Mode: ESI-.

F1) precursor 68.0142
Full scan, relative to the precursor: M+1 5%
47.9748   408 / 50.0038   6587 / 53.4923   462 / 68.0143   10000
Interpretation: Ion C3H2NO-, likely [M-H]- of C3H3NO; structure open. A better scan would help confirm this. It comes off at 0.3 min. Collision energy 77.
Peaks:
50.0038 = C3N- loss of H2O
68.0143 = C3H2NO- precursor

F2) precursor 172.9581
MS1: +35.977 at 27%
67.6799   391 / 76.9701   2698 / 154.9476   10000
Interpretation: Composition C2H5O5S2-; not identified further. A better scan would help confirm this. It comes off at 0.3 min. Collision energy 77.
Peaks:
76.9701 = CHO2S- loss of CH4O3S
154.9476 = C2H3O4S2- loss of H2O

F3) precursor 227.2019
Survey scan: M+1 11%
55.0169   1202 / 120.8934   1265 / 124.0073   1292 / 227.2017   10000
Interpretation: Composition C14H27O2-; not identified further. It comes off at 0.3 min. Collision energy 77.

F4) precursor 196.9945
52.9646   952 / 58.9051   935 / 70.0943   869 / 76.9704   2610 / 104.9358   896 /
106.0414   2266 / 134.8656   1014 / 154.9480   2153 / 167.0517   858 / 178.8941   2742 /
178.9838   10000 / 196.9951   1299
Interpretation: Likely inorganic or metal-containing ion. The spectrum may be mixed. It comes off at 0.3 min. Collision energy 77.

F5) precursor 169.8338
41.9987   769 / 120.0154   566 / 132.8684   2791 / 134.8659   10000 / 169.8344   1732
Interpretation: Likely inorganic or metal-containing ion. It comes off at 0.3 min. Collision energy 77.

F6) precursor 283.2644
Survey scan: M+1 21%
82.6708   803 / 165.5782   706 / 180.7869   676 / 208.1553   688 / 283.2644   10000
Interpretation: Tentative composition C18H35O2-. A better scan would help confirm this. It comes off at 0.3 min. Collision energy 77.

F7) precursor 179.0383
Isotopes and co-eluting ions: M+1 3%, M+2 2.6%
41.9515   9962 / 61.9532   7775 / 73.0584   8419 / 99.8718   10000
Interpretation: Likely inorganic or metal-containing ion. It comes off at 0.3 min. Collision energy 77.

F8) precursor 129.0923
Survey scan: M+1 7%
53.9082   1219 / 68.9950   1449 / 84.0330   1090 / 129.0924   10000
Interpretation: Composition C7H13O2-; not identified further. It comes off at 0.3 min. Collision energy 77.

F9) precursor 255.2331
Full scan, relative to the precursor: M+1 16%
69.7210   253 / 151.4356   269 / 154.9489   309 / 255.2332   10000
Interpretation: Composition C16H31O2-; not identified further. A better scan would help confirm this. It comes off at 0.3 min. Collision energy 77.

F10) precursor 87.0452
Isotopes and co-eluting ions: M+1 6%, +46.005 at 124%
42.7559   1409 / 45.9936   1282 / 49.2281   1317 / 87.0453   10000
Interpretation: Tentative composition C4H7O2-. A better scan would help confirm this. It comes off at 0.3 min. Collision energy 77.

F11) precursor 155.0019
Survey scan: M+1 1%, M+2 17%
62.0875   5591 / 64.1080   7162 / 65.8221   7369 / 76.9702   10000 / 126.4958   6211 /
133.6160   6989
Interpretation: Tentative composition C3H7O5S-. A better scan would help confirm this. It comes off at 0.3 min. Collision energy 77.

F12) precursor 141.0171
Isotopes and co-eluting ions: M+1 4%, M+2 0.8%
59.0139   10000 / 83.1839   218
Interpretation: Likely salt cluster ion: C4H6O4Na-. A better scan would help confirm this. It comes off at 0.3 min. Collision energy 77.

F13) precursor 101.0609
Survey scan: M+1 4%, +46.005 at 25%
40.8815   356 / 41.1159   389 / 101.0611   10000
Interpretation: Composition C5H9O2-; not identified further. A better scan would help confirm this. It comes off at 0.4 min. Collision energy 77.

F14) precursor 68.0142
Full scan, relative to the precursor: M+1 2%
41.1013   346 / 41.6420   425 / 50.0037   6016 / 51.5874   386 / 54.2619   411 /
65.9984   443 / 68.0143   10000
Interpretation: Ion C3H2NO-, likely [M-H]- of C3H3NO; structure open. A better scan would help confirm this. It comes off at 0.4 min. Collision energy 77.
Peaks:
50.0037 = C3N- loss of H2O
68.0143 = C3H2NO- precursor

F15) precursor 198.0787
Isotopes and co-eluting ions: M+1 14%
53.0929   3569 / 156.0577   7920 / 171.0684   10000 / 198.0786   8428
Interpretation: Ion C10H8N5-, likely [M-H]- of C10H9N5; structure open. It comes off at 0.4 min. Collision energy 77.
Peaks:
156.0577 = C9H6N3- loss of CH2N2
171.0684 = C9H7N4- loss of HCN
198.0786 = C10H8N5- precursor

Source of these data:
Sample origin: Escherichia coli
Instrument: Thermo Orbitrap Exploris 240
Strain: clinical isolate
Material: bacterial cell pellet
Dose: 4x MIC
Time: 4 h
Dataset: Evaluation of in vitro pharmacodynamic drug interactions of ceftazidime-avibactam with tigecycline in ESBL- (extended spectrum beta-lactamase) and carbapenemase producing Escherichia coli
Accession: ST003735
